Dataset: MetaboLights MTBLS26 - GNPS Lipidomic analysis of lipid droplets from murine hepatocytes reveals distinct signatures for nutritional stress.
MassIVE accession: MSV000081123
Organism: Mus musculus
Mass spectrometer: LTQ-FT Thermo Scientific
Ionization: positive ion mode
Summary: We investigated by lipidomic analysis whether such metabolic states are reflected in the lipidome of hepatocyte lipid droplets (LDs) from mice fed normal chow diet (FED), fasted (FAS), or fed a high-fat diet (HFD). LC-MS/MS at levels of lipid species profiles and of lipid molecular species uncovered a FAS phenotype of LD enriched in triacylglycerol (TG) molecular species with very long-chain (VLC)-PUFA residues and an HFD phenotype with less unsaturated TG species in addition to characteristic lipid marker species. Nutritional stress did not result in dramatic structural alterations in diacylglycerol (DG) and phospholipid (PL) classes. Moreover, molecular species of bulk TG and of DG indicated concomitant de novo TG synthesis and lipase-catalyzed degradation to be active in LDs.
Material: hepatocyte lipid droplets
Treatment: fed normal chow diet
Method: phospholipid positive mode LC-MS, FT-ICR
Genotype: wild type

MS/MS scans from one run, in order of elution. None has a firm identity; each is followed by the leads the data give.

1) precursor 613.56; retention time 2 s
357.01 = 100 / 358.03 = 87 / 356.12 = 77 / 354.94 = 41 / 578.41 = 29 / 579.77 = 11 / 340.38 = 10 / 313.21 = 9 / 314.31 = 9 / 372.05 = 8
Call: Best ion formula, uncertain: C37H74NO5+. What was isolated is the M+1 isotope of that ion.

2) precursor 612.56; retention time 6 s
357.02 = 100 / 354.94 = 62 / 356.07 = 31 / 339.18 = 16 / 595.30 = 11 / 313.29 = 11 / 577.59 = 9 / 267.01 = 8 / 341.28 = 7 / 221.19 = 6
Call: Best ion formula, uncertain: C37H74NO5+. A better scan would help confirm this.

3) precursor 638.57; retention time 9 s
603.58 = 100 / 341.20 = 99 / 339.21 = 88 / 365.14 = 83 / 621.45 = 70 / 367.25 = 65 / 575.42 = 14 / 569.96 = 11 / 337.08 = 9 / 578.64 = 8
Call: Best ion formula, uncertain: C39H76NO5+. A better scan would help confirm this.

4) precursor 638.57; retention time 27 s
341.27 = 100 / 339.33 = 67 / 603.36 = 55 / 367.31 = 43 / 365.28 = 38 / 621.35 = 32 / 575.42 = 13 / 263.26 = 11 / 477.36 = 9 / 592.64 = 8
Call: Best ion formula, uncertain: C39H76NO5+. A better scan would help confirm this.

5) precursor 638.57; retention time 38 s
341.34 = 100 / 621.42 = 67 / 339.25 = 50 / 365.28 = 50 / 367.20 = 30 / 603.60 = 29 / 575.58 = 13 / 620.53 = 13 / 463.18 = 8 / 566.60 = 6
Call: Best ion formula, uncertain: C39H76NO5+. A better scan would help confirm this.

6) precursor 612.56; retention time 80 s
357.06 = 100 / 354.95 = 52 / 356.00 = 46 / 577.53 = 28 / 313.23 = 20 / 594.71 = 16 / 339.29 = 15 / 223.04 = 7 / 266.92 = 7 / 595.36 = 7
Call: Best ion formula, uncertain: C37H74NO5+.

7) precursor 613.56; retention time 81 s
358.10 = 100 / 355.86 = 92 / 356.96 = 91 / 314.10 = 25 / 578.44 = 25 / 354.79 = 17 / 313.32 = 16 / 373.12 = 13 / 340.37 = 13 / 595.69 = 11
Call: Best ion formula, uncertain: C37H74NO5+. What was isolated is the M+1 isotope of that ion.

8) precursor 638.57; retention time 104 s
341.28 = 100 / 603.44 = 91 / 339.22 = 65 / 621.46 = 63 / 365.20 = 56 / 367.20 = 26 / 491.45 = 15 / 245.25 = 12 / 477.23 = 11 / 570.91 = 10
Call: Best ion formula, uncertain: C39H76NO5+. A better scan would help confirm this.

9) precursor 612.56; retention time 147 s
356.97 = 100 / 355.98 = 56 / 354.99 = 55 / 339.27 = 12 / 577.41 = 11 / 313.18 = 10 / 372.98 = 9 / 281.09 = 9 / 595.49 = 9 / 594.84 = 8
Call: Best ion formula, uncertain: C37H74NO5+. A better scan would help confirm this.

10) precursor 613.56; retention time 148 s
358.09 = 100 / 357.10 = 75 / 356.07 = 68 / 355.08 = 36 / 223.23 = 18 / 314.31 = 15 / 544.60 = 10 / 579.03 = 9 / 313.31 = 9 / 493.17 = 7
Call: Best ion formula, uncertain: C37H74NO5+. What was isolated is the M+1 isotope of that ion.

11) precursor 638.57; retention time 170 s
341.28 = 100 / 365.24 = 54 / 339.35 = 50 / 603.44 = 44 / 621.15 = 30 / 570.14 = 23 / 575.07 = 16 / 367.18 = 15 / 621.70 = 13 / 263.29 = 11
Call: Best ion formula, uncertain: C39H76NO5+. A better scan would help confirm this.

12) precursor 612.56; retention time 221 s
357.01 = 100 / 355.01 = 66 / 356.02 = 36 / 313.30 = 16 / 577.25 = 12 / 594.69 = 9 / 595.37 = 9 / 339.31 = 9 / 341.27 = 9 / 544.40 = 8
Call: Best ion formula, uncertain: C37H74NO5+. A better scan would help confirm this.

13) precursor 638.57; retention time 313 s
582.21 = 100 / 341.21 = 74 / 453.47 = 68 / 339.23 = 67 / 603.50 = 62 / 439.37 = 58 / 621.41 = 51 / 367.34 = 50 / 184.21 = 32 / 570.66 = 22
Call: Best ion formula, uncertain: C39H76NO5+. A better scan would help confirm this.

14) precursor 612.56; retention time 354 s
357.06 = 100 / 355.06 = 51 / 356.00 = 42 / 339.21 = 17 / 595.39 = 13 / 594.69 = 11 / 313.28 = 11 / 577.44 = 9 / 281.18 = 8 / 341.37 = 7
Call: Best ion formula, uncertain: C37H74NO5+.

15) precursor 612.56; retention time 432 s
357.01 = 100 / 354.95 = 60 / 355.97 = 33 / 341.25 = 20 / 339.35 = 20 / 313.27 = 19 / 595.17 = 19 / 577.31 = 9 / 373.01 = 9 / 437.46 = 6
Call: Best ion formula, uncertain: C37H74NO5+.

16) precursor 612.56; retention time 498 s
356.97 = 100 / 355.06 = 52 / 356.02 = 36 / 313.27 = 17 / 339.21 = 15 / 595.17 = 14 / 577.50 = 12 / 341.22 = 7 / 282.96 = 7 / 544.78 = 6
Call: Best ion formula, uncertain: C37H74NO5+.

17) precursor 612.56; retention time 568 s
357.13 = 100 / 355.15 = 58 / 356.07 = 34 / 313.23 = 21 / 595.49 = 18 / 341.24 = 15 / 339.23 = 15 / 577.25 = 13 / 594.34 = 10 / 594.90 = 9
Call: Best ion formula, uncertain: C37H74NO5+. A better scan would help confirm this.

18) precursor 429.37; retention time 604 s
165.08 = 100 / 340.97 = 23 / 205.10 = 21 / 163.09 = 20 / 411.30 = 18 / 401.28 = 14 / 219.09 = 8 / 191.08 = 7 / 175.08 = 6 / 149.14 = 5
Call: Best ion formula, uncertain: C29H49O2+. A better scan would help confirm this.

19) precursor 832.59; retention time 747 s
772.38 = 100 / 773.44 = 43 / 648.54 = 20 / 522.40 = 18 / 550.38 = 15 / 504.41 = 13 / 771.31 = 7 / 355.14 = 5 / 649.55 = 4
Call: Best ion formula, uncertain: C48H83NO8P+.

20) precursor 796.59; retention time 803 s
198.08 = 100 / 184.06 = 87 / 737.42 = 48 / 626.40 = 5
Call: Best ion formula, uncertain: C45H83NO8P+.

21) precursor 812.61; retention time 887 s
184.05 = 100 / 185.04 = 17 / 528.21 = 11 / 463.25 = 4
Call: Best ion formula, uncertain: C46H87NO8P+. A better scan would help confirm this.

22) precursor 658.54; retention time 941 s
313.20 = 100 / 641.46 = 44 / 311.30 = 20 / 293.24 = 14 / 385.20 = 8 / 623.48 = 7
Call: Best ion formula, uncertain: C41H72NO5+. A better scan would help confirm this.

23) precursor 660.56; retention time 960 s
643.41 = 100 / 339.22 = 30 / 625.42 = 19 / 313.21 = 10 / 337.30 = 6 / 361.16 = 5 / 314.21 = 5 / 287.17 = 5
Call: Best ion formula, uncertain: C41H74NO5+. A better scan would help confirm this.

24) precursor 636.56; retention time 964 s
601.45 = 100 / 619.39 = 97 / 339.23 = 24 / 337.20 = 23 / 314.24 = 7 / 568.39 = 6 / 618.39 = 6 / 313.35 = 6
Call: Best ion formula, uncertain: C39H74NO5+. A better scan would help confirm this.

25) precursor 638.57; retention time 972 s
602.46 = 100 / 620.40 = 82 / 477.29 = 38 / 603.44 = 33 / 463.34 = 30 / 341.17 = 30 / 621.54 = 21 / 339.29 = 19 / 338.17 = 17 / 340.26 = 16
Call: Best ion formula, uncertain: C39H76NO5+. A better scan would help confirm this.

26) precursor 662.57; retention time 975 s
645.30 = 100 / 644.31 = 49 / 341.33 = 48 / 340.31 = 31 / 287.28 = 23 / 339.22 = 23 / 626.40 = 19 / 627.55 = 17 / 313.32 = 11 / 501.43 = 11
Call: Best ion formula, uncertain: C41H76NO5+.

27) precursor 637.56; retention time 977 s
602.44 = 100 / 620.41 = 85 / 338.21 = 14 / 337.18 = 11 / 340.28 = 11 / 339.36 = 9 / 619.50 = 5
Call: Best ion formula, uncertain: C39H74NO5+. What was isolated is the M+1 isotope of that ion.

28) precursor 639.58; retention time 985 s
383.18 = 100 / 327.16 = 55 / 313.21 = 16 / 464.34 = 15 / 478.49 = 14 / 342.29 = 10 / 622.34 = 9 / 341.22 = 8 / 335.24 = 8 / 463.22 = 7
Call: Best ion formula, uncertain: C39H76NO5+. What was isolated is the M+1 isotope of that ion.

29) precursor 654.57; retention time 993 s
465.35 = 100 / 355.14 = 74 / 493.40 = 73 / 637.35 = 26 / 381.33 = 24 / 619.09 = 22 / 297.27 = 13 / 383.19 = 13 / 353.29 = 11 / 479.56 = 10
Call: Best ion formula, uncertain: C39H76NO6+. A better scan would help confirm this.

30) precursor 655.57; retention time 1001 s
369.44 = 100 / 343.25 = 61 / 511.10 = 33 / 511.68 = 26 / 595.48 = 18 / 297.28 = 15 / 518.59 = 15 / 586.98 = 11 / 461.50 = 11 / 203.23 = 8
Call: Best ion formula, uncertain: C39H76NO6+. What was isolated is the M+1 isotope of that ion.

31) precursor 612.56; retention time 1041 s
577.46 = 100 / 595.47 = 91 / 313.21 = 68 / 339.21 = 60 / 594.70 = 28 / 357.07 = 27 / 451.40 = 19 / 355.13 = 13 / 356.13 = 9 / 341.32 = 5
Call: Best ion formula, uncertain: C37H74NO5+. A better scan would help confirm this.

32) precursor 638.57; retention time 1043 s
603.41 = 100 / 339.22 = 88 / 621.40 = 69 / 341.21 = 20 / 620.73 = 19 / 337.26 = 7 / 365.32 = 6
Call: Best ion formula, uncertain: C39H76NO5+. A better scan would help confirm this.

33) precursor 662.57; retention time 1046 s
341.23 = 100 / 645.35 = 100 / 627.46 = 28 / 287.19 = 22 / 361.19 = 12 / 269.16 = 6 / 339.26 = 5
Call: Best ion formula, uncertain: C41H76NO5+. A better scan would help confirm this.

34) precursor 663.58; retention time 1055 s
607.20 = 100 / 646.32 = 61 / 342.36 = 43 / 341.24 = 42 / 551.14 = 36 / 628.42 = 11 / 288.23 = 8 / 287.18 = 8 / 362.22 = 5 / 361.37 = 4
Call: Best ion formula, uncertain: C41H76NO5+. What was isolated is the M+1 isotope of that ion.
